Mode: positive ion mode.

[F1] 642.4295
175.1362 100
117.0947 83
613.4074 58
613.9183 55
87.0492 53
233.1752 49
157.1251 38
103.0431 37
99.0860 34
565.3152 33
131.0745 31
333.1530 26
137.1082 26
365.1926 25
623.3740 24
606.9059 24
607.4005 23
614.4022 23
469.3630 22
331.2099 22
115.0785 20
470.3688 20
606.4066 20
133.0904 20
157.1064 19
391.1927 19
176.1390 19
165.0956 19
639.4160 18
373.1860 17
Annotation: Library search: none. No confident formula. Precursor loses C2H4 to 614.4022, 2 H2O to 606.4066. By mass alone: 137.1082 C8H13N2+. RT 453 s.

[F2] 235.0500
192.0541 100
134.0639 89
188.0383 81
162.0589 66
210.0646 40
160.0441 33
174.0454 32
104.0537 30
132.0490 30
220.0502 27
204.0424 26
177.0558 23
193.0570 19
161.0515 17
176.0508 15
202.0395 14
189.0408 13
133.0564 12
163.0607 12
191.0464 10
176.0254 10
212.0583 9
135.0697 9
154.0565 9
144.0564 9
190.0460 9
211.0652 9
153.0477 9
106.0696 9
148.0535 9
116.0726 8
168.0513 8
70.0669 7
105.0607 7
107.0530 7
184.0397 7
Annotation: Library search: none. No confident formula. By mass alone: 116.0726 C5H10NO2+, 70.0669 C4H8N+. RT 48 s.

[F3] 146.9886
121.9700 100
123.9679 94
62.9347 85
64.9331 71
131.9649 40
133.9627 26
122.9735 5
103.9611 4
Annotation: Reads as inorganic or metal-containing ion. (p = 0.80). RT 687 s.

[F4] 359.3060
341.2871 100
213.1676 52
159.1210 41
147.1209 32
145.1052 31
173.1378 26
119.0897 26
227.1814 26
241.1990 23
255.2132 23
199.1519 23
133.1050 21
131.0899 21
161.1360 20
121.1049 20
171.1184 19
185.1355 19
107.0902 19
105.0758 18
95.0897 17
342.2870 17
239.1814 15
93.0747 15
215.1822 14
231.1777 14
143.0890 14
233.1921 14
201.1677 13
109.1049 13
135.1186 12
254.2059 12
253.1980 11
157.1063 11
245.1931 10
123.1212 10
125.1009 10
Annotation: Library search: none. No confident formula. By mass alone: 171.1184 C13H15+, 135.1186 C10H15+. RT 294 s.

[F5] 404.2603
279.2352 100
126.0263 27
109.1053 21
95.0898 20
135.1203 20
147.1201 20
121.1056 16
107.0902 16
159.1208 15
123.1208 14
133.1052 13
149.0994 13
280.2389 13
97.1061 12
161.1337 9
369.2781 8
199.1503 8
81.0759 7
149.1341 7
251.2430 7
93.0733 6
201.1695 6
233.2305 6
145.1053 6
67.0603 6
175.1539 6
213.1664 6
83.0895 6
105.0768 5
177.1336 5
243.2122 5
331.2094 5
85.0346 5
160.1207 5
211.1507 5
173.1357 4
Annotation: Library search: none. No confident formula. By mass alone: 161.1337 C12H17+, 149.1341 C11H17+. RT 361 s.

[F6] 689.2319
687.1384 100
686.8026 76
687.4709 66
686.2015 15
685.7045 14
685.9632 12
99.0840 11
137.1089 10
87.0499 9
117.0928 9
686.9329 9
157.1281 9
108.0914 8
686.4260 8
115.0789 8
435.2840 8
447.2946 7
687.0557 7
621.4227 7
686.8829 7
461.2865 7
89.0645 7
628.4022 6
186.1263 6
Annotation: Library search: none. No confident formula. By mass alone: 137.1089 C8H13N2+, 117.0928 C6H13O2+. RT 696 s.

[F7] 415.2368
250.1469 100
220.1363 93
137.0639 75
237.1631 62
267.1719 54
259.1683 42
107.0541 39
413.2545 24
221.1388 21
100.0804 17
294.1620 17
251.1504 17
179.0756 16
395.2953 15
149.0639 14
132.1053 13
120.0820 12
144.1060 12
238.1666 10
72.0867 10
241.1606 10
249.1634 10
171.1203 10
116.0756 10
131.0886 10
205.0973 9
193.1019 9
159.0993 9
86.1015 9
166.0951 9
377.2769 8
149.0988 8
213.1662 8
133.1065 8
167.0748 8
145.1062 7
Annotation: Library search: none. No confident formula. By mass alone: 120.0820 C8H10N+. RT 235 s.

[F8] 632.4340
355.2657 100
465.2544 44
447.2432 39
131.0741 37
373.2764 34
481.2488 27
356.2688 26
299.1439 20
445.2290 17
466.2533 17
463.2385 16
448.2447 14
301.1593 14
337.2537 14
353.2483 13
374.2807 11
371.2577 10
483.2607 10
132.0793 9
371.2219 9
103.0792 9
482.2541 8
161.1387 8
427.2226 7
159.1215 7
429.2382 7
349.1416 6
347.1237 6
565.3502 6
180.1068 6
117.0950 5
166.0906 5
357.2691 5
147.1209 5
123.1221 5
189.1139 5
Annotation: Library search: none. Candidate ion formulas, none certain: C32H62N3O7S+, score 0.08. RT 305 s.

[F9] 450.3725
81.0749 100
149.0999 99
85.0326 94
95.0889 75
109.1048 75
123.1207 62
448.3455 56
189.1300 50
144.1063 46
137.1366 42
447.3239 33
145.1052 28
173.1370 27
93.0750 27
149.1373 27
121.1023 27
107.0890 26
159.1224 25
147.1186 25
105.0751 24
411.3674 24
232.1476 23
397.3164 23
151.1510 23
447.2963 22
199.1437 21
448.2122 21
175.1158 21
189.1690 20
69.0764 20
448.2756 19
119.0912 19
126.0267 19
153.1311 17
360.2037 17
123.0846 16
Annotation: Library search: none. No confident formula. By mass alone: 147.1186 C11H15+, 121.1023 C9H13+. RT 404 s.

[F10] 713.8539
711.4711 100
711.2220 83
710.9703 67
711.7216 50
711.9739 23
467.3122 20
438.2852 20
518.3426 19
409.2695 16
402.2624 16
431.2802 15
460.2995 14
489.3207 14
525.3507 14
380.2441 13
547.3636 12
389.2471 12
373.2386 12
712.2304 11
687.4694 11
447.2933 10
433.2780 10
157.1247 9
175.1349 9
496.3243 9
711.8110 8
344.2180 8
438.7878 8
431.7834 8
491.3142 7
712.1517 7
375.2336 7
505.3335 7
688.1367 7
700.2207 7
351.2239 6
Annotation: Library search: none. No confident formula. By mass alone: 157.1247 C9H17O2+. RT 687 s.

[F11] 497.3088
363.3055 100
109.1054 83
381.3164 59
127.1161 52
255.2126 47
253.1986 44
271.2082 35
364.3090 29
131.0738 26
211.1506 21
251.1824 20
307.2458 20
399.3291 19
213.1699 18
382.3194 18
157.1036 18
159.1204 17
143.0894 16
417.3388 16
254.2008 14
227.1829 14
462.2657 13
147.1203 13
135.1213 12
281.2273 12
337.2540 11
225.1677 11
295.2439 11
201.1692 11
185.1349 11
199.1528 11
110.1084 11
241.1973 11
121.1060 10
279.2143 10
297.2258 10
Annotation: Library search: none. No confident formula. Precursor loses H3PO4 to 399.3291. RT 297 s.

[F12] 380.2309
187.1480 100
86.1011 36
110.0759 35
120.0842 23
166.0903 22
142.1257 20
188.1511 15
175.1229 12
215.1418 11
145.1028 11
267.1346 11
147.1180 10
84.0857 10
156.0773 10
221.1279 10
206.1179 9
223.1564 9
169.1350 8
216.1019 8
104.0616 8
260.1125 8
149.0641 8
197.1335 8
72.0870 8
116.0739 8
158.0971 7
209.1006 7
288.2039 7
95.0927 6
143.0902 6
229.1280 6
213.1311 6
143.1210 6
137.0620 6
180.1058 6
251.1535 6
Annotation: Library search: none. No confident formula. By mass alone: 147.1180 C11H15+, 145.1028 C11H13+. RT 214 s.

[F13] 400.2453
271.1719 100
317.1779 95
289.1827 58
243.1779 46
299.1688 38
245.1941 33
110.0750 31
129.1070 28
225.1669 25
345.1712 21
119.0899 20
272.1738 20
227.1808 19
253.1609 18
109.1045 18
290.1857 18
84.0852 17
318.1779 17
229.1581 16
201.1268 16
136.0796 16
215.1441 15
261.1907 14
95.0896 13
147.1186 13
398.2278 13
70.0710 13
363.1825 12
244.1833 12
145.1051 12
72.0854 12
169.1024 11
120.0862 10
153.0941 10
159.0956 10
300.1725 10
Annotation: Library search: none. No confident formula. By mass alone: 169.1024 C13H13+, 147.1186 C11H15+. RT 198 s.

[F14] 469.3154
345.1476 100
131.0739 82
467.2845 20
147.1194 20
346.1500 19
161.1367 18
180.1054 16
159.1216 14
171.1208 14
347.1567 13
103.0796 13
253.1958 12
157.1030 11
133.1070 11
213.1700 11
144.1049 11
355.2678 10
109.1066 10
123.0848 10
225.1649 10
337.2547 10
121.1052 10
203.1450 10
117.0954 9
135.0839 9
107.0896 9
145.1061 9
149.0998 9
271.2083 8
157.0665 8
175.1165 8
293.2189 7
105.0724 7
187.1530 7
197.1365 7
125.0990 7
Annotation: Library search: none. No confident formula. By mass alone: 157.1030 C12H13+. RT 279 s.

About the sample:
Sample origin: Mus musculus
Instrument: impact
Study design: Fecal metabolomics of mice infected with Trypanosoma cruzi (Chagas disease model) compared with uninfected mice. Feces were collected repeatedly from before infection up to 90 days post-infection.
Health: Chagas disease (infected)
Treatment: Trypanosoma cruzi infection (CL+Luc)
Latitude and longitude as deposited: 32.84 N, 117.26 W
Method: LC-MS C18 positive ESI, maXis Impact
Infection phase: post
Material: feces
Time: day 21 post-infection
Extract: 50% methanol
Keywords: Chagas, fecal, Trypanosoma cruzi
